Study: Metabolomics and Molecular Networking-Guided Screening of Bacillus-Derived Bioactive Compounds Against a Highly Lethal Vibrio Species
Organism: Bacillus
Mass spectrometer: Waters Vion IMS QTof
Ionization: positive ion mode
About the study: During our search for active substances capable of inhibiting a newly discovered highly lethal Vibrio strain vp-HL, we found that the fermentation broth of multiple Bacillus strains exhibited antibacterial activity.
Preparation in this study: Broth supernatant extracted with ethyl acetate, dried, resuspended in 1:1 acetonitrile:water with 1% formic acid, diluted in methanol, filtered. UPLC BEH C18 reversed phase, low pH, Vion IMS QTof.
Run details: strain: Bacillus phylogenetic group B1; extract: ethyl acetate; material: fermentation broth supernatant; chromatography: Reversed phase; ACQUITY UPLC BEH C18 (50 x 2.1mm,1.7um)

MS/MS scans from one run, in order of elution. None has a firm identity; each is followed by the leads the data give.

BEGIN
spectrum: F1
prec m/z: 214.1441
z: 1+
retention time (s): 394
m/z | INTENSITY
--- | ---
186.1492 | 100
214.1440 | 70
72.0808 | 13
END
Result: Composition C11H20NO3+; not identified further. This scan alone may not settle the call. (p = 0.93).
Peaks:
  m/z 214.1440 C11H20NO3+ (precursor)
  m/z 186.1492 C10H20NO2+ loss of CO
  m/z 72.0808 C4H10N+

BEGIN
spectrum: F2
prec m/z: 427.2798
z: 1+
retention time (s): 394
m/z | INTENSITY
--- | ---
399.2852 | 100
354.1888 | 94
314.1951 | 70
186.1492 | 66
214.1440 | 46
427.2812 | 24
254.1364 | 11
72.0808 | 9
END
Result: Tentative composition C22H39N2O6+. Class: Peptidomimetics. (p = 0.77).
Peaks:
  m/z 427.2812 C22H39N2O6+ (precursor)
  m/z 399.2852 C21H39N2O5+ loss of CO
  m/z 314.1951 C16H28NO5+
  m/z 214.1440 C11H20NO3+
  m/z 186.1492 C10H20NO2+
  m/z 72.0808 C4H10N+

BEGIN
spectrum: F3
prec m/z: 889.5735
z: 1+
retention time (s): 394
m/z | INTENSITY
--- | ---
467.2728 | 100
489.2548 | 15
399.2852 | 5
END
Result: Likely formula C22H40N2O7 ([2M+H]+, ion C44H81N4O14+). This ion alone may not settle the call. (p = 0.71).
Peaks:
  m/z 399.2852 C21H39N2O5+

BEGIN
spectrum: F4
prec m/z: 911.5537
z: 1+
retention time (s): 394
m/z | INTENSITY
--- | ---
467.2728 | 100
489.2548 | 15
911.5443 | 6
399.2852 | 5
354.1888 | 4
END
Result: Tentative composition C44H80N4NaO14+. This ion alone may not settle the call. (p = 0.63)

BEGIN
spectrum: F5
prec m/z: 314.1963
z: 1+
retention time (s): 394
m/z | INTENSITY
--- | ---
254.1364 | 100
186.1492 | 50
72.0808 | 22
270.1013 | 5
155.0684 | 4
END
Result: Tentative composition C16H28NO5+. This scan alone may not settle the call.

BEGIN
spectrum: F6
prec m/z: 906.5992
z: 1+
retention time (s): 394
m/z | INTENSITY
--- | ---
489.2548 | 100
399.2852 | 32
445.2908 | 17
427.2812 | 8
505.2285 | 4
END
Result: Tentative composition C44H84N5O14+. This ion alone may not settle the call. (p = 0.73).
Peaks:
  m/z 505.2285 C23H37O12+
  m/z 427.2812 C22H39N2O6+
  m/z 399.2852 C21H39N2O5+

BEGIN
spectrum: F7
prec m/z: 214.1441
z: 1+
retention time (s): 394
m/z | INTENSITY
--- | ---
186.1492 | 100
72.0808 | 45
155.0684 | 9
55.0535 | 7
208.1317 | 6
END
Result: Composition C11H20NO3+; not identified further. This scan alone may not settle the call. (p = 0.93).
Peaks:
  m/z 186.1492 C10H20NO2+ loss of CO
  m/z 72.0808 C4H10N+
  m/z 55.0535 C4H7+

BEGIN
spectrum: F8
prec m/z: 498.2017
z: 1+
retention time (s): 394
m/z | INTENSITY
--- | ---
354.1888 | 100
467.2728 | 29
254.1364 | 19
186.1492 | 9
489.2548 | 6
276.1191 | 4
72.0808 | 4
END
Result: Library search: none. Candidate ion formulas, none certain: C20H38NO9P2+, score 0.24.

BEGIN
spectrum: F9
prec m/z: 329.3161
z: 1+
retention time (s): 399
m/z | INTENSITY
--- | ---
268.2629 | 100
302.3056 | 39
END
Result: Composition C19H41N2O2+; not identified further. (p = 0.99).
Peaks:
  m/z 302.3056 C18H40NO2+ loss of HCN
  m/z 268.2629 C17H34NO+ loss of C2H7NO

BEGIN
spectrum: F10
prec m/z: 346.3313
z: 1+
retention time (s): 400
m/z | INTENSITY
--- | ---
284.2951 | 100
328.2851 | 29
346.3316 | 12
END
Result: Composition C20H44NO3+; not identified further. (p = 0.99).
Peaks:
  m/z 346.3316 C20H44NO3+ (precursor)
  m/z 284.2951 C18H38NO+ loss of C2H6O2

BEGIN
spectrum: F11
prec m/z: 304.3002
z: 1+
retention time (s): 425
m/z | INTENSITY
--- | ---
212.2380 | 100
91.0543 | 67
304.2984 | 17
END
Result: Benzododecinium, CCCCCCCCCCCC[N+](C)(C)Cc1ccccc1 or a close isomer (C21H38N, [M]+). (p = 0.97).
Peaks:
  m/z 304.2984 C21H38N+ (precursor)
  m/z 212.2380 C14H30N+ loss of C7H8
  m/z 91.0543 C7H7+
Candidates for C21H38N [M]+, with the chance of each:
  Benzododecinium, CCCCCCCCCCCC[N+](C)(C)Cc1ccccc1 97%
  none of these 3%

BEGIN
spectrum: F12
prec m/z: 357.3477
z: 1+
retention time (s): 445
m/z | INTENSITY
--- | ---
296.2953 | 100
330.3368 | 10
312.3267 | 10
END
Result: Composition C21H45N2O2+; not identified further. (p = 0.99).
Peaks:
  m/z 330.3368 C20H44NO2+ loss of HCN
  m/z 312.3267 C20H42NO+ loss of CH3NO
  m/z 296.2953 C19H38NO+ loss of C2H7NO

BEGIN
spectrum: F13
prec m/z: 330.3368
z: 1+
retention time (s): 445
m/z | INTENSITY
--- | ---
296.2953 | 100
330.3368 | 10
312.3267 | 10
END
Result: Composition C20H44NO2+; not identified further. (p = 0.98).
Peaks:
  m/z 330.3368 C20H44NO2+ (precursor)
  m/z 312.3267 C20H42NO+ loss of H2O
  m/z 296.2953 C19H38NO+ loss of CH6O

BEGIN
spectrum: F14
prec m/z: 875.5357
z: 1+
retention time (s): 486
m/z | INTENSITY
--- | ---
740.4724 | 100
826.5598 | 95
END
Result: [M+Na]+ of C44H76N4O12; best candidate, uncertain: Verticilide A1, CCCCCC1OC(=O)C(C)N(C)C(=O)C(CCCCC)OC(=O)C(C)N(C)C(=O)C(CCCCC)OC(=O)C(C)N(C)C(=O)C(CCCCC)OC(=O)C(C)N(C)C1=O. This ion alone may not settle the call. (p = 0.52)

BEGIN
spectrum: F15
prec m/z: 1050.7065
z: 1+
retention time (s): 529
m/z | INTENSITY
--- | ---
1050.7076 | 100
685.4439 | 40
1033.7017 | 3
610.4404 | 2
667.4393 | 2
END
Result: [M+H]+ of C54H95N7O13; a weak lead is CCC(C)CCCCCCCCCC1CC(=O)NC(CC(=O)O)C(=O)NC(CC(C)C)C(=O)NC(CC(C)C)C(=O)NC(C(C)C)C(=O)NC(CCC(=O)O)C(=O)NC(CC(C)C)C(=O)NC(CC(C)C)C(=O)O1 or something close to it. (p = 0.50).
Peaks:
  m/z 1050.7076 C54H96N7O13+ (precursor)
  m/z 685.4439 C39H61N2O8+

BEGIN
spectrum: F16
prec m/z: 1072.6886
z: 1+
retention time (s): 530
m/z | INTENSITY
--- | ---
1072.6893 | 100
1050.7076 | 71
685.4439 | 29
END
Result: Composition C54H95N7NaO13+; not identified further. This ion alone may not settle the call.

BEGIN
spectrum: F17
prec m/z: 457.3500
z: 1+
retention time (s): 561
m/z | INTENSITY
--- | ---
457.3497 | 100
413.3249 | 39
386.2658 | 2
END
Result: Tentative composition C24H50NaO6+. (p = 0.83).
Candidates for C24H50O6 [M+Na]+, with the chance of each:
  CCCCCCCCCCCCCCOCCOCCOCCOCCOCCO 15%
  none of these 85%

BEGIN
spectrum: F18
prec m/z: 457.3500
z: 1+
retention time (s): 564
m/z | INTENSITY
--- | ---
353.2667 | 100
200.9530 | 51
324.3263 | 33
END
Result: Tentative composition C24H50NaO6+. This scan alone may not settle the call. (p = 0.84).
Candidates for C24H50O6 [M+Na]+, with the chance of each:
  CCCCCCCCCCCCCCOCCOCCOCCOCCOCCO 21%
  CCCCCCCCCCCCOCC(C)OCC(C)OCCOCCOCCO 3%
  none of these 76%

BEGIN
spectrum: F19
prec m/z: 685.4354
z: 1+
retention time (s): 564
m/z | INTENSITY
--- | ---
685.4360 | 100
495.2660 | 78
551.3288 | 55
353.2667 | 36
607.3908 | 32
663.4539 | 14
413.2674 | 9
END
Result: [M+Na]+ of C42H63O4P; best candidate, uncertain: Tris(2,4-di-tert-butylphenyl)phosphate, CC(C)(C)c1ccc(OP(=O)(Oc2ccc(C(C)(C)C)cc2C(C)(C)C)Oc2ccc(C(C)(C)C)cc2C(C)(C)C)c(C(C)(C)C)c1. (p = 0.60).
Candidates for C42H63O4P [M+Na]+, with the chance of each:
  Tris(2,4-di-tert-butylphenyl)phosphate, CC(C)(C)c1ccc(OP(=O)(Oc2ccc(C(C)(C)C)cc2C(C)(C)C)Oc2ccc(C(C)(C)C)cc2C(C)(C)C)c(C(C)(C)C)c1 60%
  tris(3,5-ditert-butylphenyl) phosphate, CC(C)(C)c1cc(OP(=O)(Oc2cc(C(C)(C)C)cc(C(C)(C)C)c2)Oc2cc(C(C)(C)C)cc(C(C)(C)C)c2)cc(C(C)(C)C)c1 5%
  none of these 35%

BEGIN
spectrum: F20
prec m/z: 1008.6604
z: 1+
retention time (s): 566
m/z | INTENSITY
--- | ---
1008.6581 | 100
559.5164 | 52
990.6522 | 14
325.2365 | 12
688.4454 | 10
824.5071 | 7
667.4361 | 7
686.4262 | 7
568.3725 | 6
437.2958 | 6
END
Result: [M+H]+ of C51H89N7O13; a weak lead is CCC(C)CCCCCCC1CC(=O)NC(CCC(=O)O)C(=O)NC(CC(C)C)C(=O)NC(CC(C)C)C(=O)NC(C(C)C)C(=O)NC(CC(=O)O)C(=O)NC(CC(C)C)C(=O)NC(CC(C)C)C(=O)O1 or something close to it. Class: Peptidomimetics. (p = 0.51).
Peaks:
  m/z 1008.6581 C51H90N7O13+ (precursor)
  m/z 990.6522 C51H88N7O12+ loss of H2O
  m/z 559.5164 C31H67N4O4+
Candidates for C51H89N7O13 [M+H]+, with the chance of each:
  Surfactin A, CC(C)CCCCCCCC1CC(=O)NC(CCC(=O)O)C(=O)NC(CC(C)C)C(=O)NC(CC(C)C)C(=O)NC(C(C)C)C(=O)NC(CC(=O)O)C(=O)NC(CC(C)C)C(=O)NC(CC(C)C)C(=O)O1 13%
  CCC(C)CCCCCCC1CC(=O)NC(CCC(=O)O)C(=O)NC(CC(C)C)C(=O)NC(CC(C)C)C(=O)NC(C(C)C)C(=O)NC(CC(=O)O)C(=O)NC(CC(C)C)C(=O)NC(CC(C)C)C(=O)O1 9%
  APD I component b, CCCCCCCCCCC1CC(O)=NC(CCC(=O)O)C(O)=NC(CC(C)C)C(O)=NC(CC(C)C)C(O)=NC(C(C)C)C(O)=NC(CC(=O)O)C(O)=NC(CC(C)C)C(O)=NC(CC(C)C)C(=O)O1 4%
  CCCCCCCCCCCCC1OC(=O)C(CC(C)C)NC(=O)C(CC(C)C)NC(=O)C(CC(=O)O)NC(=O)C(C(C)C)NC(=O)C(CC(C)C)NC(=O)C(C(C)C)NC(=O)C(CCC(=O)O)NC1=O 3%
  none of these 71%

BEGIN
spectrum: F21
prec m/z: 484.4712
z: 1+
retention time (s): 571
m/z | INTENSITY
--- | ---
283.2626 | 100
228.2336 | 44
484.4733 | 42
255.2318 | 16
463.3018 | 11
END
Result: Composition C30H62NO3+; not identified further. This scan alone may not settle the call. (p = 0.91).
Peaks:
  m/z 484.4733 C30H62NO3+ (precursor)
  m/z 283.2626 C18H35O2+
  m/z 255.2318 C16H31O2+

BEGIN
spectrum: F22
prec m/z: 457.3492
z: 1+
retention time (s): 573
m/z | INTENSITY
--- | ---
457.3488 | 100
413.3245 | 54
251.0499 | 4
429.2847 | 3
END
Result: Tentative composition C24H50NaO6+. This scan alone may not settle the call. (p = 0.88).
Candidates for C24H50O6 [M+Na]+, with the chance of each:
  CCCCCCCCCCCCCCOCCOCCOCCOCCOCCO 31%
  CCCCCCCCCCCCOCC(C)OCC(C)OCCOCCOCCO 3%
  none of these 66%

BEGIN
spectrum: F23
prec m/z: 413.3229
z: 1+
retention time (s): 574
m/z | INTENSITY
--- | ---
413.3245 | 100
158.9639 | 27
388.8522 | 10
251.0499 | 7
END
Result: Tentative composition C22H46NaO5+. Possibly formed in the source.

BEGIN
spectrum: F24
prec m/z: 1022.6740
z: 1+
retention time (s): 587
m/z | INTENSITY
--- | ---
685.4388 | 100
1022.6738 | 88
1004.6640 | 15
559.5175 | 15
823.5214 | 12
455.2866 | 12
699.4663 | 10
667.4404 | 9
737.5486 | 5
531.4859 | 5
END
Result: [M+H]+ of C52H91N7O13; probably Surfactin B, CC(C)CCCCCCCCC1CC(=O)NC(CCC(=O)O)C(=O)NC(CC(C)C)C(=O)NC(CC(C)C)C(=O)NC(C(C)C)C(=O)NC(CC(=O)O)C(=O)NC(CC(C)C)C(=O)NC(CC(C)C)C(=O)O1 or a near isomer. (p = 0.88).
Peaks:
  m/z 1022.6738 C52H92N7O13+ (precursor)
  m/z 1004.6640 C52H90N7O12+ loss of H2O

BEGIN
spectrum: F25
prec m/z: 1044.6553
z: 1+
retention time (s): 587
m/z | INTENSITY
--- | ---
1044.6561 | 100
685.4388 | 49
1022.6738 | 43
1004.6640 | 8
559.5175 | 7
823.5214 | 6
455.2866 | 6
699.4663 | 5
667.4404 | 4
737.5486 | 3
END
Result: [M+Na]+ of C52H91N7O13; probably Surfactin B, CC(C)CCCCCCCCC1CC(=O)NC(CCC(=O)O)C(=O)NC(CC(C)C)C(=O)NC(CC(C)C)C(=O)NC(C(C)C)C(=O)NC(CC(=O)O)C(=O)NC(CC(C)C)C(=O)NC(CC(C)C)C(=O)O1 or a near isomer. (p = 0.77)

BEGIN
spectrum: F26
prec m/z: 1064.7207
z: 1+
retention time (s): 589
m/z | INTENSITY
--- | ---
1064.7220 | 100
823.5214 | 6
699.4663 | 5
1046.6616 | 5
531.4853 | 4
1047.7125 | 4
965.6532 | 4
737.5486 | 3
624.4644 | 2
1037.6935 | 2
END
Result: Tentative composition C55H98N7O13+. (p = 0.53).
Peaks:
  m/z 1064.7220 C55H98N7O13+ (precursor)
  m/z 1037.6935 C53H95N7O13+•
  m/z 965.6532 C50H89N6O12+ loss of C5H9NO
Candidates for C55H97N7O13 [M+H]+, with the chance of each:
  Pumilacidin D, CC(C)CCCCCCCCCCCC1CC(O)=NC(CCC(=O)O)C(O)=NC(CC(C)C)C(O)=NC(CC(C)C)C(O)=NC(CC(C)C)C(O)=NC(CC(=O)O)C(O)=NC(CC(C)C)C(O)=NC(C(C)C)C(=O)O1 17%
  CCC(C)C1NC(=O)C(CC(C)C)NC(=O)C(CC(=O)O)NC(=O)C(CC(C)C)NC(=O)C(CC(C)C)NC(=O)C(CC(C)C)NC(=O)C(CCC(=O)O)NC(=O)CC(CCCCCCCCCCC(C)C)OC1=O 9%
  Daitocidin B2, CCCCCCCCCCCCCC1CC(O)=NC(CCC(=O)O)C(O)=NC(CC(C)C)C(O)=NC(CC(C)C)C(O)=NC(CC(C)C)C(O)=NC(CC(=O)O)C(O)=NC(CC(C)C)C(O)=NC(C(C)CC)C(=O)O1 3%
  none of these 71%

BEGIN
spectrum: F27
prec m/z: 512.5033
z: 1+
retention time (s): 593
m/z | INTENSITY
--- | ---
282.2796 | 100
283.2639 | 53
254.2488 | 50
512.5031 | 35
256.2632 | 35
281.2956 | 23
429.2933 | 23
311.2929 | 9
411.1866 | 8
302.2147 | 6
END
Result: Tentative composition C32H66NO3+. (p = 0.74).
Peaks:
  m/z 512.5031 C32H66NO3+ (precursor)
  m/z 311.2929 C20H39O2+
  m/z 283.2639 C18H35O2+
  m/z 282.2796 C18H36NO+
  m/z 256.2632 C16H34NO+
  m/z 254.2488 C16H32NO+

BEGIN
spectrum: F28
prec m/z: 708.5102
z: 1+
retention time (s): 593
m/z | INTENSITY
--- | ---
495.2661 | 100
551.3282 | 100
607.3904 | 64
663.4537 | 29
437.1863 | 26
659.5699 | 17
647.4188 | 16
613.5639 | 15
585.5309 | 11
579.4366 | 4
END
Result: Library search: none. Candidate ion formulas, none certain: C37H76NO7P2+, score 0.57. Top candidate: [M+H]+ of C37H75NO7P2. Under C37H76NO7P2+: assigned ions: 663.4537 C35H69O7P2+, 607.3904 C31H61O7P2+, 551.3282 C27H53O7P2+, 495.2661 C23H45O7P2+. Losses from the precursor: C2H7N to 663.4537.

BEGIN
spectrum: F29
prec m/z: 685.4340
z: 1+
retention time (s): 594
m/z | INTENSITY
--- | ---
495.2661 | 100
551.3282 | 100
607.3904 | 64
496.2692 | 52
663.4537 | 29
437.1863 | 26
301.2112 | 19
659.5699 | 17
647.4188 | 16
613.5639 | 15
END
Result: [M+Na]+ of C42H63O4P; probably Tris(2,4-di-tert-butylphenyl)phosphate, CC(C)(C)c1ccc(OP(=O)(Oc2ccc(C(C)(C)C)cc2C(C)(C)C)Oc2ccc(C(C)(C)C)cc2C(C)(C)C)c(C(C)(C)C)c1 or a near isomer. (p = 0.83).
Peaks:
  m/z 496.2692 C28H42NaO4P+•
Candidates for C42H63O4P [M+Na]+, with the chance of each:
  Tris(2,4-di-tert-butylphenyl)phosphate, CC(C)(C)c1ccc(OP(=O)(Oc2ccc(C(C)(C)C)cc2C(C)(C)C)Oc2ccc(C(C)(C)C)cc2C(C)(C)C)c(C(C)(C)C)c1 38%
  none of these 62%

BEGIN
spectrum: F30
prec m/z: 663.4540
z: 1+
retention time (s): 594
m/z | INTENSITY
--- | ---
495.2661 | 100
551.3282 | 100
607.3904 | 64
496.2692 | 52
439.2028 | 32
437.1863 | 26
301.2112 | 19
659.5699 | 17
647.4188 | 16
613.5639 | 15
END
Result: Likely Tris(2,4-di-tert-butylphenyl)phosphate, CC(C)(C)c1ccc(OP(=O)(Oc2ccc(C(C)(C)C)cc2C(C)(C)C)Oc2ccc(C(C)(C)C)cc2C(C)(C)C)c(C(C)(C)C)c1 (C42H63O4P, [M+H]+). (p = 0.88).
Peaks:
  m/z 647.4188 C41H60O4P+ loss of CH4
  m/z 607.3904 C38H56O4P+ loss of C4H8
  m/z 551.3282 C34H48O4P+
  m/z 495.2661 C30H40O4P+
  m/z 439.2028 C26H32O4P+
  m/z 437.1863 C26H30O4P+
Candidates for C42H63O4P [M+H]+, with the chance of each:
  Tris(2,4-di-tert-butylphenyl)phosphate, CC(C)(C)c1ccc(OP(=O)(Oc2ccc(C(C)(C)C)cc2C(C)(C)C)Oc2ccc(C(C)(C)C)cc2C(C)(C)C)c(C(C)(C)C)c1 88%
  none of these 12%

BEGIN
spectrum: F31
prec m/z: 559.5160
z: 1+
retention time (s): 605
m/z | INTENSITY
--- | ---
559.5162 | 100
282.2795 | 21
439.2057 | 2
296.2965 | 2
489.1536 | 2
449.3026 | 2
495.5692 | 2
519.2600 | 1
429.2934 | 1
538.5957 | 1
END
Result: Tentative composition C34H68N2NaO2+. This ion alone may not settle the call. (p = 0.53).
Peaks:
  m/z 559.5162 C34H68N2NaO2+ (precursor)
  m/z 296.2965 C19H38NO+
  m/z 282.2795 C18H36NO+

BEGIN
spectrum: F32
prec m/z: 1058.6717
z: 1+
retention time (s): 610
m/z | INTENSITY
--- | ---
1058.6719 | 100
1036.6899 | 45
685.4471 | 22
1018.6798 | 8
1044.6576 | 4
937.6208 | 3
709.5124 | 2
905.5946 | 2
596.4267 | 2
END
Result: Tentative composition C53H93N7NaO13+.

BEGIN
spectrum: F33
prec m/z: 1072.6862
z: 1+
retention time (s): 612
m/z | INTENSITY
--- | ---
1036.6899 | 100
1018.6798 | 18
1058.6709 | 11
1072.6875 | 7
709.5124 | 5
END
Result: Tentative composition C54H95N7NaO13+. (p = 0.59).
Peaks:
  m/z 1072.6875 C54H95N7NaO13+ (precursor)
  m/z 1058.6709 C53H93N7NaO13+ loss of CH2

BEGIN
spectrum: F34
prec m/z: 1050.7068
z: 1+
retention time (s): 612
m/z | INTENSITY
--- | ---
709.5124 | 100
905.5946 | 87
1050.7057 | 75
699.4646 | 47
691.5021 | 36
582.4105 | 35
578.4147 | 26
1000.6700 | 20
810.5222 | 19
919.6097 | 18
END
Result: Tentative composition C54H96N7O13+. (p = 0.83).
Peaks:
  m/z 1050.7057 C54H96N7O13+ (precursor)
  m/z 1000.6700 C53H90N7O11+ loss of CH6O2

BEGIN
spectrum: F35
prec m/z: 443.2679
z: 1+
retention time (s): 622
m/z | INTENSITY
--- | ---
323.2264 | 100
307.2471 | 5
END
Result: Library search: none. Candidate ion formulas, none certain: C20H45O6P2+, score 0.10.
